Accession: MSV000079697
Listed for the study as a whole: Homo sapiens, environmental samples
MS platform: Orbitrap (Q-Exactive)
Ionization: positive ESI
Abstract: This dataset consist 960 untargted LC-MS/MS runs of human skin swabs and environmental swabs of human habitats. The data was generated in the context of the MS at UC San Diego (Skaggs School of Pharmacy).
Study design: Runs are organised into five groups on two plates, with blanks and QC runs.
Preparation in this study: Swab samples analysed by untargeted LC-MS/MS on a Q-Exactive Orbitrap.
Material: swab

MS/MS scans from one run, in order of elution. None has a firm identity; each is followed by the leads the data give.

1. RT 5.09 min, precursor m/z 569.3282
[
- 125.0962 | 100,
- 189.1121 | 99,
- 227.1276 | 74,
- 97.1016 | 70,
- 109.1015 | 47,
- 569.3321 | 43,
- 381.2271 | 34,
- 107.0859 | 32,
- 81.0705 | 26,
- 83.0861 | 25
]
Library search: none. No formula scored well. Small ions: 109.1015 C8H13+, 107.0859 C8H11+, 97.1016 C7H13+, 83.0861 C6H11+, 81.0705 C6H9+.

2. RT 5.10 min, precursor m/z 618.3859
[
- 227.1277 | 100 <C12H19O4+>,
- 125.0963 | 58,
- 189.1121 | 53 <C9H17O4+>,
- 97.1017 | 37 <C7H13+>,
- 415.2318 | 36 <C21H35O8+>,
- 397.2219 | 33 <C21H33O7+>,
- 413.2542 | 32 <C22H37O7+>,
- 583.3478 | 24 <C31H51O10+>,
- 107.0859 | 18 <C8H11+>,
- 123.1170 | 15 <C9H15+>
]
Tentative composition C31H56NO11+.

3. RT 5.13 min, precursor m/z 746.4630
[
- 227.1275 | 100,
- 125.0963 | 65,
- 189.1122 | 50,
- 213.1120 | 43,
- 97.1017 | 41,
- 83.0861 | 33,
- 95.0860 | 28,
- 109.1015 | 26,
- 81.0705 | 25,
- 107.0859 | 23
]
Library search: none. Tentative formulas, best first: C45H64NO8+ 0.33. Small ions: 109.1015 C8H13+, 107.0859 C8H11+, 97.1017 C7H13+, 95.0860 C7H11+, 83.0861 C6H11+, 81.0705 C6H9+.

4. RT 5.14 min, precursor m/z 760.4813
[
- 227.1277 | 100 <C12H19O4+>,
- 125.0963 | 59,
- 189.1121 | 53 <C9H17O4+>,
- 97.1016 | 37 <C7H13+>,
- 415.2329 | 26 <C21H35O8+>,
- 293.2109 | 25 <C18H29O3+>,
- 397.2221 | 23 <C21H33O7+>,
- 107.0859 | 20 <C8H11+>,
- 109.1015 | 18 <C8H13+>,
- 275.2007 | 18 <C18H27O2+>
]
Ion C39H70NO13+, likely [M+NH4]+ of C39H66O13; structure open. Confidence 0.87.

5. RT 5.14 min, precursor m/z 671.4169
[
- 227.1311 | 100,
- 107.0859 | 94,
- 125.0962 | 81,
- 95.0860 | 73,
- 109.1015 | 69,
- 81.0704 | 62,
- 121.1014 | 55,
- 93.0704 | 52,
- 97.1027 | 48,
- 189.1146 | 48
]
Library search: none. No formula scored well. Small ions: 109.1015 C8H13+, 107.0859 C8H11+, 95.0860 C7H11+, 93.0704 C7H9+, 81.0704 C6H9+.

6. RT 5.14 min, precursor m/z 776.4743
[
- 227.1276 | 100 <C12H19O4+>,
- 125.0963 | 65,
- 189.1121 | 53 <C9H17O4+>,
- 97.1016 | 36 <C7H13+>,
- 107.0859 | 24 <C8H11+>,
- 109.1027 | 23,
- 415.2320 | 21 <C21H35O8+>,
- 397.2218 | 21 <C21H33O7+>,
- 81.0705 | 20 <C6H9+>,
- 83.0861 | 18 <C6H11+>
]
Tentative composition C39H70NO14+. A better scan would help confirm this. Confidence 0.69.

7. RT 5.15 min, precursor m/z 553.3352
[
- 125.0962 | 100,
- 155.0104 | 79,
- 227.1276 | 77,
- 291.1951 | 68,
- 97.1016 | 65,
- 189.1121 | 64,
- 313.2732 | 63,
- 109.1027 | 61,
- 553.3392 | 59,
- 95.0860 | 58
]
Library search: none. No formula scored well. Small ions: 97.1016 C7H13+, 95.0860 C7H11+.

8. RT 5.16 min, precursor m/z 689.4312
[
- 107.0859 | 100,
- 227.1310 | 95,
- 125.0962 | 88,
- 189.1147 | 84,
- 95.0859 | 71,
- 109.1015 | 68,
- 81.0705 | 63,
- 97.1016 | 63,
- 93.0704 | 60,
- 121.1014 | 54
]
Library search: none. No formula scored well. Small ions: 109.1015 C8H13+, 107.0859 C8H11+, 97.1016 C7H13+, 95.0859 C7H11+, 93.0704 C7H9+, 81.0705 C6H9+.

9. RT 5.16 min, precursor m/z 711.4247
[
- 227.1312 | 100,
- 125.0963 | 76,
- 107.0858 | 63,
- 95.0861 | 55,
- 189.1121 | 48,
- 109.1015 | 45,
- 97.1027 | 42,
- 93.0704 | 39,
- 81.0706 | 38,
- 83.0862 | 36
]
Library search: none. No formula scored well. Small ions: 109.1015 C8H13+, 107.0858 C8H11+, 95.0861 C7H11+, 93.0704 C7H9+, 83.0862 C6H11+, 81.0706 C6H9+.

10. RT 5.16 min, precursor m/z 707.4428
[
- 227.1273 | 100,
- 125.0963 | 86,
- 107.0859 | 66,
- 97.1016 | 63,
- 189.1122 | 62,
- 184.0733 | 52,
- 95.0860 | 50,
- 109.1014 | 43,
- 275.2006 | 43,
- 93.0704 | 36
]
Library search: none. No formula scored well. Small ions: 109.1014 C8H13+, 107.0859 C8H11+, 97.1016 C7H13+, 95.0860 C7H11+, 93.0704 C7H9+.

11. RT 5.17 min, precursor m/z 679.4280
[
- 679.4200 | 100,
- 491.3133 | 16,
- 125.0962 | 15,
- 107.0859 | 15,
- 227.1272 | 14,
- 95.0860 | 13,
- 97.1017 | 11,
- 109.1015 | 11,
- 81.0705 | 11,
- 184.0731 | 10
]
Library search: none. No formula scored well. Small ions: 109.1015 C8H13+, 107.0859 C8H11+, 97.1017 C7H13+, 95.0860 C7H11+, 81.0705 C6H9+.

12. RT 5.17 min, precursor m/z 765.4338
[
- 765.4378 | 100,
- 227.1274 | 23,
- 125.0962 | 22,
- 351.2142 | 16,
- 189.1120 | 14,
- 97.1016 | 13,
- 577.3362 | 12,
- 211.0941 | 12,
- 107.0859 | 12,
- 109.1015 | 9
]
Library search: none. No formula scored well. Small ions: 109.1015 C8H13+, 107.0859 C8H11+, 97.1016 C7H13+.

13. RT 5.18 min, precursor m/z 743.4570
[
- 227.1276 | 100 <C12H19O4+>,
- 125.0962 | 68,
- 189.1121 | 53 <C9H17O4+>,
- 97.1016 | 45 <C7H13+>,
- 107.0859 | 22 <C8H11+>,
- 397.2218 | 21 <C21H33O7+>,
- 415.2320 | 21 <C21H35O8+>,
- 109.1015 | 19 <C8H13+>,
- 95.0860 | 18 <C7H11+>,
- 83.0861 | 17 <C6H11+>
]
Ion C39H67O13+, likely [M+H]+ of C39H66O13; structure open. Another ion of the same compound would help confirm this. Confidence 0.72.

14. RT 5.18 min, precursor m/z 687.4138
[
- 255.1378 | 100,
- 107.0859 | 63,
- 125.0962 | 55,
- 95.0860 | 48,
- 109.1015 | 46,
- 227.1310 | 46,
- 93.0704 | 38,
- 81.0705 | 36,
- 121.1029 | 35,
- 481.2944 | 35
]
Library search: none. No formula scored well. Small ions: 109.1015 C8H13+, 107.0859 C8H11+, 95.0860 C7H11+, 93.0704 C7H9+, 81.0705 C6H9+.

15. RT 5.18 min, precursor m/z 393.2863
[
- 129.0547 | 100 <C6H9O3+>,
- 111.0444 | 47 <C6H7O2+>,
- 83.0497 | 44 <C5H7O+>,
- 147.0651 | 31 <C6H11O4+>,
- 357.2636 | 29 <C20H37O5+>,
- 95.0860 | 28 <C7H11+>,
- 85.0290 | 27 <C4H5O2+>,
- 99.0445 | 25 <C5H7O2+>,
- 81.0705 | 19 <C6H9+>,
- 109.1014 | 18 <C8H13+>
]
Tentative composition C20H41O7+. A better scan would help confirm this. Confidence 0.55.
Ranked candidates for C20H40O7 [M+H]+: 2-[2-[2-[2-(2-decoxyethoxy)ethoxy]ethoxy]ethoxy]acetic acid, CCCCCCCCCCOCCOCCOCCOCCOCC(=O)O 0.29; none of these 0.71

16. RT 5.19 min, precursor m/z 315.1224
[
- 149.0596 | 100 <C9H9O2+>,
- 105.0338 | 19 <C7H5O+>,
- 150.0629 | 12,
- 299.2216 | 3
]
[M+H]+ of C18H18O5; probably Diethylene glycol dibenzoate, O=C(OCCOCCOC(=O)c1ccccc1)c1ccccc1 or a near isomer. Confidence 0.89.
Ranked candidates for C18H18O5 [M+H]+: Diethylene glycol dibenzoate, O=C(OCCOCCOC(=O)c1ccccc1)c1ccccc1 0.42; none of these 0.58

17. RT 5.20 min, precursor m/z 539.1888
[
- 539.1889 | 100 <C27H32NaO10+ precursor>,
- 227.1276 | 16 <C12H19O4+>,
- 125.0962 | 15,
- 109.1015 | 9 <C8H13+>,
- 97.1016 | 9 <C7H13+>,
- 189.1120 | 9 <C9H17O4+>,
- 107.0859 | 8 <C8H11+>,
- 95.0860 | 8 <C7H11+>,
- 81.0705 | 7 <C6H9+>,
- 93.0704 | 7 <C7H9+>
]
Ion C27H32NaO10+, likely [M+Na]+ of C27H32O10; structure open. Class: Benzene and substituted derivatives. Another ion of the same compound would help confirm this. Confidence 0.87.

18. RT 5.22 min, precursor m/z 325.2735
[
- 307.2621 | 100 <C20H35O2+>,
- 95.0860 | 95 <C7H11+>,
- 156.9896 | 77,
- 81.0705 | 72 <C6H9+>,
- 109.1015 | 65 <C8H13+>,
- 289.2518 | 36 <C20H33O+>,
- 121.1014 | 35,
- 107.0858 | 34 <C8H11+>,
- 83.0861 | 33 <C6H11+>,
- 93.0703 | 31 <C7H9+>
]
Ion C20H37O3+, likely [M+H]+ of C20H36O3; structure open. Confidence 0.86.

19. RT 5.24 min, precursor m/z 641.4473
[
- 137.1325 | 100 <C10H17+>,
- 227.1310 | 94,
- 95.0860 | 92 <C7H11+>,
- 623.4321 | 68,
- 109.1015 | 66 <C8H13+>,
- 107.0859 | 61 <C8H11+>,
- 81.0705 | 51 <C6H9+>,
- 125.0962 | 50,
- 435.3260 | 47,
- 163.1117 | 39 <C11H15O+>
]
Tentatively CCCCCCCCCCCC(=O)OCCOCCOCCOCCOCCOCCOCCOCCOCCOCCO or a related isomer (C32H64O12, [M+H]+). A better scan would help confirm this. Confidence 0.62.
Ranked candidates for C32H64O12 [M+H]+: CCCCCCCCCCCC(=O)OCCOCCOCCOCCOCCOCCOCCOCCOCCOCCO 0.62; none of these 0.38

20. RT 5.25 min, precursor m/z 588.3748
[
- 227.1276 | 100 <C12H19O4+>,
- 109.1015 | 73 <C8H13+>,
- 399.2377 | 68 <C21H35O7+>,
- 189.1121 | 56 <C9H17O4+>,
- 125.0963 | 55,
- 89.0602 | 38 <C4H9O2+>,
- 383.2427 | 36 <C21H35O6+>,
- 553.3371 | 32 <C30H49O9+>,
- 97.1016 | 32 <C7H13+>,
- 381.2272 | 26 <C21H33O6+>
]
Tentative composition C30H54NO10+.

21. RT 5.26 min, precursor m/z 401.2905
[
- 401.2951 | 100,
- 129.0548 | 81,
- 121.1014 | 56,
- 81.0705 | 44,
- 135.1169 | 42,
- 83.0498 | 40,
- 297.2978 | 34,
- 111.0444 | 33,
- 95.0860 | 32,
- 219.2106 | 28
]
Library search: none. Tentative formulas, best first: C22H41O6+ 0.84. The first would be C22H40O6 as [M+H]+. If C22H41O6+: peaks explained: 219.2106 C16H27+, 135.1169 C10H15+, 129.0548 C6H9O3+, 111.0444 C6H7O2+, 95.0860 C7H11+, 83.0498 C5H7O+, 81.0705 C6H9+.

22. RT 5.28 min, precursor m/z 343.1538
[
- 163.0752 | 100 <C10H11O2+>,
- 105.0338 | 76 <C7H5O+>,
- 164.0786 | 13,
- 106.0371 | 6
]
[M+H]+ of C20H22O5; best candidate, uncertain: Di(propylene glycol) dibenzoate, CC(COCC(C)OC(=O)c1ccccc1)OC(=O)c1ccccc1. Class: Benzene and substituted derivatives. Confidence 0.61.
Ranked candidates for C20H22O5 [M+H]+: Di(propylene glycol) dibenzoate, CC(COCC(C)OC(=O)c1ccccc1)OC(=O)c1ccccc1 0.61; 2-(2-benzoyloxypropoxy)propyl benzoate, CC(COC(=O)c1ccccc1)OCC(C)OC(=O)c1ccccc1 0.11; 3-(3-benzoyloxypropoxy)propyl benzoate, O=C(OCCCOCCCOC(=O)c1ccccc1)c1ccccc1 0.10; 2-(1-benzoyloxypropan-2-yloxy)propyl benzoate, CC(COC(=O)c1ccccc1)OC(C)COC(=O)c1ccccc1 0.09; none of these 0.09

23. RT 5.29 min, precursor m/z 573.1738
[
- 573.1729 | 100 <C30H30NaO10+ precursor>,
- 227.1276 | 61 <C12H19O4+>,
- 293.2108 | 39,
- 189.1121 | 36 <C9H17O4+>,
- 125.0962 | 36,
- 97.1016 | 23 <C7H13+>,
- 245.1381 | 22 <C12H21O5+>,
- 89.0602 | 20 <C4H9O2+>,
- 95.0860 | 17 <C7H11+>,
- 294.2144 | 14
]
Ion C30H30NaO10+, likely [M+Na]+ of C30H30O10; structure open. Another ion of the same compound would help confirm this. Confidence 0.77.

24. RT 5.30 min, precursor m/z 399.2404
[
- 89.0602 | 100 <C4H9O2+>,
- 151.0965 | 69 <C6H15O4+>,
- 133.0860 | 29 <C6H13O3+>,
- 199.0729 | 29,
- 296.2946 | 19,
- 319.2840 | 18 <C18H39O4+>,
- 85.1017 | 16 <C6H13+>,
- 83.0861 | 12 <C6H11+>,
- 299.1614 | 11,
- 101.0965 | 11 <C6H13O+>
]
Tentatively 2-[2-(2-dodecoxyethoxy)ethoxy]ethyl hydrogen sulfate, CCCCCCCCCCCCOCCOCCOCCOS(=O)(=O)O or a related isomer (C18H38O7S, [M+H]+). Confidence 0.61.
Ranked candidates for C18H38O7S [M+H]+: 2-[2-(2-dodecoxyethoxy)ethoxy]ethyl hydrogen sulfate, CCCCCCCCCCCCOCCOCCOCCOS(=O)(=O)O 0.61; none of these 0.39

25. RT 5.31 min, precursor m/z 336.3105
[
- 89.0602 | 100,
- 151.0965 | 65 <C6H15O4+>,
- 133.0860 | 28,
- 319.2842 | 20 <C18H39O4+>,
- 85.1017 | 17 <C6H13+>,
- 107.0706 | 6 <C4H11O3+>,
- 152.0998 | 5,
- 320.2878 | 5,
- 90.0635 | 5
]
[M+NH4]+ of C18H38O4; probably Triethylene Glycol Monododecyl Ether, CCCCCCCCCCCCOCCOCCOCCO or a near isomer. Confidence 0.72.
Ranked candidates for C18H38O4 [M+NH4]+: Triethylene Glycol Monododecyl Ether, CCCCCCCCCCCCOCCOCCOCCO 0.72; 2-[2-[2-(10-methylundecoxy)ethoxy]ethoxy]ethanol, CC(C)CCCCCCCCCOCCOCCOCCO 0.06; 2-[2-[2-(3-methylundecoxy)ethoxy]ethoxy]ethanol, CCCCCCCCC(C)CCOCCOCCOCCO 0.05; 2-[2-[2-(9-methylundecoxy)ethoxy]ethoxy]ethanol, CCC(C)CCCCCCCCOCCOCCOCCO 0.04; 2-[2-[2-(5-methylundecoxy)ethoxy]ethoxy]ethanol, CCCCCCC(C)CCCCOCCOCCOCCO 0.03; none of these 0.10

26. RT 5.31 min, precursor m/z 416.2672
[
- 89.0602 | 100 <C4H9O2+>,
- 151.0965 | 92 <C6H15O4+>,
- 319.2841 | 85 <C18H39O4+>,
- 133.0860 | 34 <C6H13O3+>,
- 320.2874 | 21,
- 85.1017 | 15 <C6H13+>,
- 152.0998 | 7,
- 107.0706 | 6 <C4H11O3+>,
- 90.0635 | 5,
- 257.2473 | 4 <C16H33O2+>
]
[M+NH4]+ of C18H38O7S; probably 2-[2-(2-dodecoxyethoxy)ethoxy]ethyl hydrogen sulfate, CCCCCCCCCCCCOCCOCCOCCOS(=O)(=O)O or a near isomer. Confidence 0.70.
Ranked candidates for C18H38O7S [M+NH4]+: 2-[2-(2-dodecoxyethoxy)ethoxy]ethyl hydrogen sulfate, CCCCCCCCCCCCOCCOCCOCCOS(=O)(=O)O 0.70; none of these 0.30

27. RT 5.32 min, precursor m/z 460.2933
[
- 363.3101 | 100 <C20H43O5+>,
- 89.0602 | 94 <C4H9O2+>,
- 133.0860 | 43 <C6H13O3+>,
- 195.1226 | 40 <C8H19O5+>,
- 364.3135 | 27,
- 85.1017 | 14 <C6H13+>,
- 177.1120 | 11 <C8H17O4+>,
- 107.0706 | 6 <C4H11O3+>,
- 151.0965 | 6 <C6H15O4+>,
- 257.2470 | 5 <C16H33O2+>
]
[M+NH4]+ of C20H42O8S; probably CCCCCCCCCCCCOCCOCCOCCOCCOS(=O)(=O)O or a near isomer. Confidence 0.75.
Ranked candidates for C20H42O8S [M+NH4]+: CCCCCCCCCCCCOCCOCCOCCOCCOS(=O)(=O)O 0.75; none of these 0.25

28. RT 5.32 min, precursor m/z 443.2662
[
- 89.0602 | 100 <C4H9O2+>,
- 133.0860 | 42 <C6H13O3+>,
- 195.1227 | 37 <C8H19O5+>,
- 363.3102 | 35 <C20H43O5+>,
- 85.1018 | 17 <C6H13+>,
- 177.1121 | 10 <C8H17O4+>,
- 364.3133 | 10,
- 107.0706 | 7 <C4H11O3+>,
- 151.0965 | 6 <C6H15O4+>,
- 199.0729 | 6
]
[M+H]+ of C20H42O8S; probably CCCCCCCCCCCCOCCOCCOCCOCCOS(=O)(=O)O or a near isomer. Class: Organic sulfuric acids and derivatives. Confidence 0.73.
Ranked candidates for C20H42O8S [M+H]+: CCCCCCCCCCCCOCCOCCOCCOCCOS(=O)(=O)O 0.73; none of these 0.27

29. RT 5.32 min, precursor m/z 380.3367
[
- 89.0602 | 100,
- 133.0860 | 41,
- 363.3103 | 39 <C20H43O5+>,
- 195.1227 | 35 <C8H19O5+>,
- 85.1017 | 17 <C6H13+>,
- 364.3138 | 11,
- 177.1121 | 10,
- 107.0706 | 7 <C4H11O3+>,
- 151.0966 | 6 <C6H15O4+>,
- 90.0635 | 5
]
[M+NH4]+ of C20H42O5; probably 3,6,9,12-Tetraoxatetracosan-1-ol, CCCCCCCCCCCCOCCOCCOCCOCCO or a near isomer. Class: Organooxygen compounds. Confidence 0.82.
Ranked candidates for C20H42O5 [M+NH4]+: 3,6,9,12-Tetraoxatetracosan-1-ol, CCCCCCCCCCCCOCCOCCOCCOCCO 0.82; 2-[2-[2-[2-(3-methylundecoxy)ethoxy]ethoxy]ethoxy]ethanol, CCCCCCCCC(C)CCOCCOCCOCCOCCO 0.06; none of these 0.12

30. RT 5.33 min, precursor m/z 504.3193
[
- 89.0602 | 100 <C4H9O2+>,
- 407.3364 | 86 <C22H47O6+>,
- 133.0860 | 59 <C6H13O3+>,
- 408.3398 | 27,
- 239.1487 | 23 <C10H23O6+>,
- 85.1017 | 17 <C6H13+>,
- 177.1121 | 13 <C8H17O4+>,
- 257.2473 | 7 <C16H33O2+>,
- 90.0635 | 5,
- 134.0893 | 5
]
[M+NH4]+ of C22H46O9S; probably C12-alkyl-5-ethoxy-sulfate, CCCCCCCCCCCCOCCOCCOCCOCCOCCOS(=O)(=O)O or a near isomer. Confidence 0.74.
Ranked candidates for C22H46O9S [M+NH4]+: C12-alkyl-5-ethoxy-sulfate, CCCCCCCCCCCCOCCOCCOCCOCCOCCOS(=O)(=O)O 0.74; none of these 0.26

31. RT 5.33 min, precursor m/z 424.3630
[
- 89.0602 | 100,
- 133.0860 | 52,
- 407.3365 | 23 <C22H47O6+>,
- 239.1487 | 19 <C10H23O6+>,
- 85.1017 | 18 <C6H13+>,
- 322.3103 | 12 <C21H40NO+>,
- 177.1122 | 11,
- 408.3402 | 8,
- 90.0635 | 6,
- 257.2470 | 5
]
[M+NH4]+ of C22H46O6; probably Laureth-5, CCCCCCCCCCCCOCCOCCOCCOCCOCCO or a near isomer. Confidence 0.72.
Ranked candidates for C22H46O6 [M+NH4]+: Laureth-5, CCCCCCCCCCCCOCCOCCOCCOCCOCCO 0.72; none of these 0.28

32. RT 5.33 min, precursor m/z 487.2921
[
- 89.0602 | 100 <C4H9O2+>,
- 133.0860 | 52 <C6H13O3+>,
- 239.1487 | 20 <C10H23O6+>,
- 407.3364 | 19 <C22H47O6+>,
- 85.1017 | 17 <C6H13+>,
- 177.1121 | 11 <C8H17O4+>,
- 408.3367 | 5,
- 257.2472 | 5 <C16H33O2+>,
- 97.1016 | 4 <C7H13+>,
- 90.0635 | 4
]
Tentatively C12-alkyl-5-ethoxy-sulfate, CCCCCCCCCCCCOCCOCCOCCOCCOCCOS(=O)(=O)O or a related isomer (C22H46O9S, [M+H]+). Confidence 0.62.
Ranked candidates for C22H46O9S [M+H]+: C12-alkyl-5-ethoxy-sulfate, CCCCCCCCCCCCOCCOCCOCCOCCOCCOS(=O)(=O)O 0.62; none of these 0.38

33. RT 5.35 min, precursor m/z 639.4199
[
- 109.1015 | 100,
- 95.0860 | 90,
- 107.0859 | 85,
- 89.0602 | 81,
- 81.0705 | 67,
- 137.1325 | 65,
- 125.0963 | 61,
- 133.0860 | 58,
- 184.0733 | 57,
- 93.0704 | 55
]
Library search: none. No formula scored well. Small ions: 137.1325 C10H17+, 133.0860 C6H13O3+, 109.1015 C8H13+, 107.0859 C8H11+, 95.0860 C7H11+, 93.0704 C7H9+, 89.0602 C4H9O2+, 81.0705 C6H9+. Often a marker: 133.0860 (polyethylene glycol unit), 89.0602 (polyethylene glycol unit); isomers are possible.

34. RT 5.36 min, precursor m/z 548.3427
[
- 89.0602 | 100 <C4H9O2+>,
- 133.0859 | 57 <C6H13O3+>,
- 451.3623 | 54 <C24H51O7+>,
- 177.1120 | 19 <C8H17O4+>,
- 85.1017 | 18 <C6H13+>,
- 452.3660 | 17,
- 283.1748 | 15 <C12H27O7+>,
- 257.2472 | 9 <C16H33O2+>,
- 468.3888 | 7,
- 97.1016 | 7 <C7H13+>
]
Tentatively CCCCCCCCCCCCOCCOCCOCCOCCOCCOCCOS(=O)(=O)O or a related isomer (C24H50O10S, [M+NH4]+). Class: Organic sulfuric acids and derivatives. Confidence 0.68.
Ranked candidates for C24H50O10S [M+NH4]+: CCCCCCCCCCCCOCCOCCOCCOCCOCCOCCOS(=O)(=O)O 0.68; none of these 0.32
